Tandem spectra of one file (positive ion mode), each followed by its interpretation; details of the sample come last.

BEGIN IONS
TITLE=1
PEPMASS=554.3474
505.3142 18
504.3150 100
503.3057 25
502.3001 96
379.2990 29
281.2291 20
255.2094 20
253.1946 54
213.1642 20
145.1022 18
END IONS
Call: Tentative composition C33H48NO6+. This scan alone may not settle the call. Elutes at 5.2 min.

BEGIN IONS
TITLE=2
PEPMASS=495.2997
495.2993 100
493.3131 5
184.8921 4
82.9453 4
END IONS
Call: Ion formula C29H45NaO3P+; adduct and structure open. This ion alone may not settle the call. Elutes at 9.3 min.

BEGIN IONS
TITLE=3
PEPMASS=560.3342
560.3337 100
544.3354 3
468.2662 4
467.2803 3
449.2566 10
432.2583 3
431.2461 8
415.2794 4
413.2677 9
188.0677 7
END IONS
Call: Ion C33H47NNaO5+, likely [M+Na]+ of C33H47NO5; structure open. Class: Steroids and steroid derivatives. This ion alone may not settle the call. Confidence 0.85. Elutes at 6.1 min.
Peak formulas, by exact mass: 413.2677 C24H38NaO4+; 431.2461 C26H34NNaO3+•; 467.2803 C29H39O5+; 560.3337 C33H47NNaO5+ precursor

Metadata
Source: Acinonyx jubatus
Instrument: maXis
Preparation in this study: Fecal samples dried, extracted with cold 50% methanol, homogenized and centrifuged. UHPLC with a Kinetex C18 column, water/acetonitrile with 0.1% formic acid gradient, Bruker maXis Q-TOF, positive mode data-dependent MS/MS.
Treatment: diet transition phase 1
Material: feces
Method: C18 UHPLC, maXis Q-TOF, positive mode
Extract: 50% methanol
Dataset: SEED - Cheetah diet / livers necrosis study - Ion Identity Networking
